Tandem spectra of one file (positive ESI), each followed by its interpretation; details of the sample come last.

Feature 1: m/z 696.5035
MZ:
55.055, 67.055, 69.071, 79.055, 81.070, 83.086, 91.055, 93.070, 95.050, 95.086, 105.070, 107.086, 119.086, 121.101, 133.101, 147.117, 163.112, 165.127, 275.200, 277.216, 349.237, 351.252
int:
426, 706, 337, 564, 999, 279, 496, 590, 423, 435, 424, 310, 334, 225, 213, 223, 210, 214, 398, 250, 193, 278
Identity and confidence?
Formula candidates: C39H70NO9+, score 0.72. The first would be C39H69NO9 as [M+H]+. Under C39H70NO9+: fragments: 349.237 C21H33O4+, 277.216 C18H29O2+, 275.200 C18H27O2+, 165.127 C11H17O+, 163.112 C11H15O+, 147.117 C11H15+, 133.101 C10H13+, 121.101 C9H13+, 119.086 C9H11+, 107.086 C8H11+, 105.070 C8H9+, 95.086 C7H11+, 95.050 C6H7O+, 93.070 C7H9+, 91.055 C7H7+, 83.086 C6H11+, 81.070 C6H9+, 79.055 C6H7+, 69.071 C5H9+, 67.055 C5H7+, 55.055 C4H7+. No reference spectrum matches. Energy setting: 27.5.

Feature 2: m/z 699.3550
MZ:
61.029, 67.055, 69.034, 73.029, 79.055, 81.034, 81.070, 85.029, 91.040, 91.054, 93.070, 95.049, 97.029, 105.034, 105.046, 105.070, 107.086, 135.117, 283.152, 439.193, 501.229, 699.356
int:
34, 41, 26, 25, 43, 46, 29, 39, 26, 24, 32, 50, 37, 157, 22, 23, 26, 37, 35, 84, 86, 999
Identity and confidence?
Tentative composition C33H56NaO14+. Energy setting: 27.5.
Annotated peaks: 699.356 C33H56NaO14+ (precursor) | 439.193 C20H32NaO9+ | 283.152 C13H24NaO5+ | 135.117 C10H15+ | 107.086 C8H11+ | 105.070 C8H9+ | 105.034 C7H5O+ | 97.029 C5H5O2+ | 95.049 C6H7O+ | 93.070 C7H9+ | 91.054 C7H7+ | 91.040 C3H7O3+ | 85.029 C4H5O2+ | 81.070 C6H9+ | 81.034 C5H5O+ | 79.055 C6H7+ | 73.029 C3H5O2+ | 69.034 C4H5O+ | 67.055 C5H7+ | 61.029 C2H5O2+

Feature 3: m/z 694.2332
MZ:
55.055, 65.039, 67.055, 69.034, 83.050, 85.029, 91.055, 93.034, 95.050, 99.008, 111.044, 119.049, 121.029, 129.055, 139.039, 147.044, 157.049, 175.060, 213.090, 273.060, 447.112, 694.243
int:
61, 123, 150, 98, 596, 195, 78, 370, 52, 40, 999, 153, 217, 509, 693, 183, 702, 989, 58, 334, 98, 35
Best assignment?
Ion C32H40NO16+, likely [M+NH4]+ of C32H36O16; structure open. Energy setting: 27.5.
Annotated peaks: 694.243 C32H40NO16+ (precursor) | 447.112 C18H23O13+ | 273.060 C11H13O8+ | 213.090 C14H13O2+ | 175.060 C7H11O5+ | 157.049 C7H9O4+ | 147.044 C9H7O2+ | 139.039 C7H7O3+ | 129.055 C6H9O3+ | 121.029 C7H5O2+ | 119.049 C8H7O+ | 111.044 C6H7O2+ | 99.008 C4H3O3+ | 95.050 C6H7O+ | 93.034 C6H5O+ | 91.055 C7H7+ | 85.029 C4H5O2+ | 83.050 C5H7O+ | 69.034 C4H5O+ | 67.055 C5H7+ | 65.039 C5H5+ | 55.055 C4H7+

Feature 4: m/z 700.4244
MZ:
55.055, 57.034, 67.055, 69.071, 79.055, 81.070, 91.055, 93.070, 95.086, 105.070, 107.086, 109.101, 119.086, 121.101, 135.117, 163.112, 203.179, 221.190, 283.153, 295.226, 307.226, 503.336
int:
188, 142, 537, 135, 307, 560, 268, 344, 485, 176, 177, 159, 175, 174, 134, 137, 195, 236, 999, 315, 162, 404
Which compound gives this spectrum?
Tentative composition C36H62NO12+. Energy setting: 27.5.
Annotated peaks: 503.336 C30H47O6+ | 307.226 C19H31O3+ | 295.226 C18H31O3+ | 283.153 C15H23O5+ | 221.190 C15H25O+ | 203.179 C15H23+ | 163.112 C11H15O+ | 135.117 C10H15+ | 121.101 C9H13+ | 119.086 C9H11+ | 109.101 C8H13+ | 107.086 C8H11+ | 105.070 C8H9+ | 95.086 C7H11+ | 93.070 C7H9+ | 91.055 C7H7+ | 81.070 C6H9+ | 79.055 C6H7+ | 69.071 C5H9+ | 67.055 C5H7+ | 57.034 C3H5O+ | 55.055 C4H7+

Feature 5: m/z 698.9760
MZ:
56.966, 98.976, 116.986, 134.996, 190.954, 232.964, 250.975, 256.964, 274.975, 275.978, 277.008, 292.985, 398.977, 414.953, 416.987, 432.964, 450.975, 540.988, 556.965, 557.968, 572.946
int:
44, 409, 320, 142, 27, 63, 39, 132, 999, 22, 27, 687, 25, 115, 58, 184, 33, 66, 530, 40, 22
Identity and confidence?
Reads as inorganic or metal-containing ion. Energy setting: 27.5.

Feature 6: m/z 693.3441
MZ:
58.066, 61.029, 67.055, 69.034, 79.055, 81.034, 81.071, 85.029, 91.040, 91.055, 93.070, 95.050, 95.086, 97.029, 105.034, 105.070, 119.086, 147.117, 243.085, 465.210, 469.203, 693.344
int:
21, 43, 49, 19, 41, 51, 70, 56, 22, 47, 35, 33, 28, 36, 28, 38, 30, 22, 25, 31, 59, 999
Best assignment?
Ion C34H54NaO13+, likely [M+Na]+ of C34H54O13; structure open. Energy setting: 27.5.
Annotated peaks: 693.344 C34H54NaO13+ (precursor) | 469.203 C21H34NaO10+ | 243.085 C9H16NaO6+ | 147.117 C11H15+ | 119.086 C9H11+ | 105.070 C8H9+ | 105.034 C7H5O+ | 97.029 C5H5O2+ | 95.086 C7H11+ | 95.050 C6H7O+ | 93.070 C7H9+ | 91.055 C7H7+ | 91.040 C3H7O3+ | 85.029 C4H5O2+ | 81.071 C6H9+ | 81.034 C5H5O+ | 79.055 C6H7+ | 69.034 C4H5O+ | 67.055 C5H7+ | 61.029 C2H5O2+

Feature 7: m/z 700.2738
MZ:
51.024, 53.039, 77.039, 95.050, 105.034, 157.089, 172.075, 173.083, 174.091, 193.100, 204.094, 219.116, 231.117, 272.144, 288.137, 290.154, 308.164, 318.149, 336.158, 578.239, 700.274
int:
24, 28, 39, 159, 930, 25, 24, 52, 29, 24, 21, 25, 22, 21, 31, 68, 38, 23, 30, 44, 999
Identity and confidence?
Tentative composition C39H42NO11+. Energy setting: 27.5.
Annotated peaks: 700.274 C39H42NO11+ (precursor) | 578.239 C32H36NO9+ | 308.164 C20H22NO2+ | 290.154 C20H20NO+ | 105.034 C7H5O+ | 95.050 C6H7O+ | 77.039 C6H5+

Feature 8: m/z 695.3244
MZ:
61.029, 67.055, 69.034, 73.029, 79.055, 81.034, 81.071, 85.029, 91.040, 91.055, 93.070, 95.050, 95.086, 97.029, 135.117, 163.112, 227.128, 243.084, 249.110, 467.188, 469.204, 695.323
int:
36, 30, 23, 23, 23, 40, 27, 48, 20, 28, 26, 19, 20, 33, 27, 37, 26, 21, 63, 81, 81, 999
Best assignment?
Tentative composition C33H52NaO14+. Energy setting: 27.5.
Annotated peaks: 695.323 C33H52NaO14+ (precursor) | 469.204 C21H34NaO10+ | 467.188 C21H32NaO10+ | 249.110 C12H18NaO4+ | 243.084 C9H16NaO6+ | 227.128 C12H19O4+ | 163.112 C11H15O+ | 135.117 C10H15+ | 97.029 C5H5O2+ | 95.086 C7H11+ | 95.050 C6H7O+ | 93.070 C7H9+ | 91.055 C7H7+ | 91.040 C3H7O3+ | 85.029 C4H5O2+ | 81.071 C6H9+ | 81.034 C5H5O+ | 79.055 C6H7+ | 73.029 C3H5O2+ | 69.034 C4H5O+ | 67.055 C5H7+ | 61.029 C2H5O2+

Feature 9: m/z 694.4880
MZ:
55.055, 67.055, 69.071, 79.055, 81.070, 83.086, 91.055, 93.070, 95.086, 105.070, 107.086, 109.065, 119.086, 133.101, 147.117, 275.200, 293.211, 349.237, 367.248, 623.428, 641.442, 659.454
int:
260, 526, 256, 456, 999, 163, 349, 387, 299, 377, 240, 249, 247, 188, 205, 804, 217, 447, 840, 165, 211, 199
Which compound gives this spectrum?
Precursor loses H2O + NH3 to 659.454. Formula candidates: C39H68NO9+, score 0.81. The first would be C39H67NO9 as [M+H]+. Under C39H68NO9+: fragment formulas: 659.454 C39H63O8+, 641.442 C39H61O7+, 367.248 C21H35O5+, 349.237 C21H33O4+, 293.211 C18H29O3+, 275.200 C18H27O2+, 147.117 C11H15+, 133.101 C10H13+, 119.086 C9H11+, 109.065 C7H9O+, 107.086 C8H11+, 105.070 C8H9+, 95.086 C7H11+, 93.070 C7H9+, 91.055 C7H7+, 83.086 C6H11+, 81.070 C6H9+, 79.055 C6H7+, 69.071 C5H9+, 67.055 C5H7+, 55.055 C4H7+. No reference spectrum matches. Energy setting: 27.5.

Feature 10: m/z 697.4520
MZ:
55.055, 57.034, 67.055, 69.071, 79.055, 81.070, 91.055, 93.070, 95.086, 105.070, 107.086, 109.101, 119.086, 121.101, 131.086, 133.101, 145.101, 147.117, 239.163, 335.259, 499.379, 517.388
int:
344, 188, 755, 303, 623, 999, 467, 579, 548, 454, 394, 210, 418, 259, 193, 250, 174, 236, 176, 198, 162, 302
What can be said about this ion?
Tentative composition C38H65O11+. Energy setting: 27.5.
Annotated peaks: 517.388 C32H53O5+ | 499.379 C32H51O4+ | 335.259 C21H35O3+ | 147.117 C11H15+ | 145.101 C11H13+ | 133.101 C10H13+ | 131.086 C10H11+ | 121.101 C9H13+ | 119.086 C9H11+ | 109.101 C8H13+ | 107.086 C8H11+ | 105.070 C8H9+ | 95.086 C7H11+ | 93.070 C7H9+ | 91.055 C7H7+ | 81.070 C6H9+ | 79.055 C6H7+ | 69.071 C5H9+ | 67.055 C5H7+ | 57.034 C3H5O+ | 55.055 C4H7+

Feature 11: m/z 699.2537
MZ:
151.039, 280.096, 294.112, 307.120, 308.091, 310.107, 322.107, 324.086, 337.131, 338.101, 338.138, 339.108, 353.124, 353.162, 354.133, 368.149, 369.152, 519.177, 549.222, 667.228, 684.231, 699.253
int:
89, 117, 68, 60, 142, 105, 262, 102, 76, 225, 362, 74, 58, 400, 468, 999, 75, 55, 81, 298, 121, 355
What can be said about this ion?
Precursor loses CH4O to 667.228. Formula candidates: C38H39N2O11+, score 0.15. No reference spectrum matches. Energy setting: 27.5.

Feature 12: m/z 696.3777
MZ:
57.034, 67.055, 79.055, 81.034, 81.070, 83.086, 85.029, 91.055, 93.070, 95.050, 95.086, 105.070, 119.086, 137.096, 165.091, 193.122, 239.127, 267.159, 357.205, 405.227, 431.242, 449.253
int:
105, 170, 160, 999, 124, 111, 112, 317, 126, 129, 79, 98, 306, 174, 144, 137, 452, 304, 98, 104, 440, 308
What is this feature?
Formula candidates: C36H58NO10S+, score 0.55. Under C36H58NO10S+: peaks explained: 449.253 C25H37O7+, 431.242 C25H35O6+, 405.227 C23H33O6+, 357.205 C22H29O4+, 267.159 C15H23O4+, 239.127 C13H19O4+, 193.122 C12H17O2+, 165.091 C10H13O2+, 137.096 C9H13O+, 119.086 C9H11+, 105.070 C8H9+, 95.086 C7H11+, 95.050 C6H7O+, 93.070 C7H9+, 91.055 C7H7+, 85.029 C4H5O2+, 83.086 C6H11+, 81.070 C6H9+, 81.034 C5H5O+, 79.055 C6H7+, 67.055 C5H7+, 57.034 C3H5O+. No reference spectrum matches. Energy setting: 27.5.

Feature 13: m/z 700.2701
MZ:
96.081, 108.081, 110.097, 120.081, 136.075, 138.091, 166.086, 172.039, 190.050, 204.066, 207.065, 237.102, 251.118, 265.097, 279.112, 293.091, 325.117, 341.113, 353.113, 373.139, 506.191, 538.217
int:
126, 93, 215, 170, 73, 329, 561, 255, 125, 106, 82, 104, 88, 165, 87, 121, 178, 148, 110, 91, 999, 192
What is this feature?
Tentative composition C34H42N3O13+. Energy setting: 27.5.
Annotated peaks: 538.217 C28H32N3O8+ | 506.191 C27H28N3O7+ | 373.139 C19H21N2O6+ | 353.113 C19H17N2O5+ | 341.113 C18H17N2O5+ | 325.117 C18H17N2O4+ | 293.091 C17H13N2O3+ | 279.112 C17H15N2O2+ | 265.097 C16H13N2O2+ | 251.118 C16H15N2O+ | 237.102 C15H13N2O+ | 207.065 C11H11O4+ | 204.066 C11H10NO3+ | 190.050 C10H8NO3+ | 172.039 C10H6NO2+ | 166.086 C9H12NO2+ | 138.091 C8H12NO+ | 136.075 C8H10NO+ | 120.081 C8H10N+ | 110.097 C7H12N+ | 108.081 C7H10N+ | 96.081 C6H10N+

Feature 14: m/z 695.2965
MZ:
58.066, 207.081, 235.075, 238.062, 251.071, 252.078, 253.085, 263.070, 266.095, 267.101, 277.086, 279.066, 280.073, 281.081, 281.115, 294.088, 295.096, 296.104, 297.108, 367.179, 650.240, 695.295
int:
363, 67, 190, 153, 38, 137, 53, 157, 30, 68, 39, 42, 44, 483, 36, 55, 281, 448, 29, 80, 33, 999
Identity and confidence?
By mass alone: 58.066 C3H8N+. Formula candidates: C28H47N4O16+, score 0.13. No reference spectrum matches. Energy setting: 27.5.

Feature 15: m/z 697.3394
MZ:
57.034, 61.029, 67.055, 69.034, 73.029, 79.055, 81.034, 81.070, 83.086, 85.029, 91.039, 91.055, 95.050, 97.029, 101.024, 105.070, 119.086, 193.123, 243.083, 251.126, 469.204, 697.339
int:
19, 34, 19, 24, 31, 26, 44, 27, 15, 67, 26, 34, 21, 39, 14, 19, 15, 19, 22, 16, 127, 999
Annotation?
A weak lead: MGDG 24:4;O4, C33H54O14, [M+Na]+. Energy setting: 27.5.
Annotated peaks: 697.339 C33H54NaO14+ (precursor) | 469.204 C21H34NaO10+ | 251.126 C12H20NaO4+ | 243.083 C9H16NaO6+ | 193.123 C12H17O2+ | 119.086 C9H11+ | 105.070 C8H9+ | 101.024 C4H5O3+ | 97.029 C5H5O2+ | 95.050 C6H7O+ | 91.055 C7H7+ | 91.039 C3H7O3+ | 85.029 C4H5O2+ | 83.086 C6H11+ | 81.070 C6H9+ | 81.034 C5H5O+ | 79.055 C6H7+ | 73.029 C3H5O2+ | 69.034 C4H5O+ | 67.055 C5H7+ | 61.029 C2H5O2+ | 57.034 C3H5O+

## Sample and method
Source given for the study: Aconitum carmichaelii
Mass spectrometer: Q Exactive
Project: Reference metabolome of Aconitum carmichaelii, several tissues, redundant spectra removed
